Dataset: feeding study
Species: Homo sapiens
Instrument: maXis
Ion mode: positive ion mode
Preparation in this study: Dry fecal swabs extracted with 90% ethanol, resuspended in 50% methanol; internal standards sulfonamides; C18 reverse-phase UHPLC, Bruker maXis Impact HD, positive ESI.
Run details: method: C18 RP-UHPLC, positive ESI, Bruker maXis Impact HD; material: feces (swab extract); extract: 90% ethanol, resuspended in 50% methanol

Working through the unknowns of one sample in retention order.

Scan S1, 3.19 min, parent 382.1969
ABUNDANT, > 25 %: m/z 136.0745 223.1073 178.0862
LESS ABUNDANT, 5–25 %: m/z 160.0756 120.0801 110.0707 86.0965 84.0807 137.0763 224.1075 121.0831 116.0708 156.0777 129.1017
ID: Fragments: 223.1073 C11H15N2O3+, 178.0862 C10H12NO2+, 160.0756 C10H10NO+, 136.0745 C8H10NO+, 120.0801 C8H10N+, 110.0707 C5H8N3+. Likely formula C18H27N3O6 ([M+H]+, ion C18H28N3O6+). (p = 0.93).
Chance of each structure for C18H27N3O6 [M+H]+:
  0.08 Ser-Tyr-Leu, CC(C)CC(NC(=O)C(Cc1ccc(O)cc1)NC(=O)C(N)CO)C(=O)O
  0.07 Ser-Tyr-Ile, CCC(C)C(NC(=O)C(Cc1ccc(O)cc1)NC(=O)C(N)CO)C(=O)O
  0.03 Tyr-Ser-Leu, CC(C)CC(NC(=O)C(CO)NC(=O)C(N)Cc1ccc(O)cc1)C(=O)O
  0.82 none of these

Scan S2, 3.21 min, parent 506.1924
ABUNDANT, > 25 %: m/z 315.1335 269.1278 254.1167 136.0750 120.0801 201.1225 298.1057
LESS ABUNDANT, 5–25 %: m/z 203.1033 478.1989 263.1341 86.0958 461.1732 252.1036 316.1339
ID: Likely formula C27H27N3O7 ([M+H]+, ion C27H28N3O7+). Class: Carboxylic acids and derivatives. This scan alone may not settle the call. (p = 0.92).
Chance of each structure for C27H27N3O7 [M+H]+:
  0.13 NC1Cc2ccc(O)c(c2)Oc2ccc(cc2)CC(C(=O)O)NC(=O)C(Cc2ccc(O)cc2)NC1=O (in silico)
  0.87 none of these

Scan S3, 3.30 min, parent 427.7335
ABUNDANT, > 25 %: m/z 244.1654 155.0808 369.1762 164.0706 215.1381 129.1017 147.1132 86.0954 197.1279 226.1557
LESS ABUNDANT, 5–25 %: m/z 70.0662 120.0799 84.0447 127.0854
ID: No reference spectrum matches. Formula: undetermined. Small ions: 86.0954 C5H12N+, 84.0447 C4H6NO+, 70.0662 C4H8N+. Commonly read as 86.0954 (leucine or isoleucine immonium), 84.0447 (glutamate or glutamine fragment), 70.0662 (proline immonium), though other structures fit.

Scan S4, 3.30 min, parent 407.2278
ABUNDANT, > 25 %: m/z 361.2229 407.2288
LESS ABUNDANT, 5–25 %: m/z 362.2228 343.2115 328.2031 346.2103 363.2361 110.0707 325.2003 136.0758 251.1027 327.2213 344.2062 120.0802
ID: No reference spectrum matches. Ranked ion formulas (unconfirmed): C20H31N4O5+ (96% of fragment height). The first would be C20H30N4O5 as [M+H]+. Assuming C20H31N4O5+: peaks explained: 361.2229 C19H29N4O3+, 343.2115 C19H27N4O2+. Losses from the precursor: CO2 to 363.2361, CH2O2 to 361.2229, CH2O2 + H2O to 343.2115.

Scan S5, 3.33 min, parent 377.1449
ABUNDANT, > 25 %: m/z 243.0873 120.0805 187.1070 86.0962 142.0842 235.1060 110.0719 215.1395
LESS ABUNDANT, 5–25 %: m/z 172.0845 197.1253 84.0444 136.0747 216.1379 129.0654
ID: Tentatively Riboflavin, Cc1cc2nc3c(=O)[nH]c(=O)nc-3n(CC(O)C(O)C(O)CO)c2cc1C (C17H20N4O6, [M+H]+). Class: Pteridines and derivatives. (p = 0.56).
Chance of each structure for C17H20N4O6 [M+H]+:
  0.56 Riboflavin, Cc1cc2nc3c(=O)[nH]c(=O)nc-3n(CC(O)C(O)C(O)CO)c2cc1C
  0.09 Cc1cc2nc3[nH]c(=O)n(CC(O)C(O)C(O)CO)c(=O)c3nc2cc1C
  0.08 Cc1cc2nc(-c3nnco3)c(=O)n(CC(O)C(O)C(O)CO)c2cc1C
  0.06 Cc1cccc2c1nc1c(=O)n(C)c(=O)nc-1n2CC(O)C(O)C(O)CO
  0.21 none of these

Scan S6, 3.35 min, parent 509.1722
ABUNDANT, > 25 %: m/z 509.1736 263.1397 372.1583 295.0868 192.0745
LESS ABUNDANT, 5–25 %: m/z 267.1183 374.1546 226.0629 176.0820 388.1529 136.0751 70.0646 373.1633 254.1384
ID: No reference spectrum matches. Formula: undetermined. Small ions: 70.0646 C4H8N+. Commonly read as 70.0646 (proline immonium), though other structures fit.

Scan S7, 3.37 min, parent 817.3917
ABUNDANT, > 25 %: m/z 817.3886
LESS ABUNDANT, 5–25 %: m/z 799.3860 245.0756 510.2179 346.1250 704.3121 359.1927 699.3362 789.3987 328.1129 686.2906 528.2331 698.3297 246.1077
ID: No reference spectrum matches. Formula: undetermined. Losses from the precursor: H2O to 799.3860, CO to 789.3987.

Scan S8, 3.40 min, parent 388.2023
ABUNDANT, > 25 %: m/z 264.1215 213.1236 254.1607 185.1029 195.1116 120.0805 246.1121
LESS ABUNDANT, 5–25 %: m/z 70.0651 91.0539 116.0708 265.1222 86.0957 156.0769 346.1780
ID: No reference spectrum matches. Formula: undetermined. Small ions: 116.0708 C5H10NO2+, 86.0957 C5H12N+, 70.0651 C4H8N+. Commonly read as 86.0957 (leucine or isoleucine immonium), 70.0651 (proline immonium), though other structures fit.
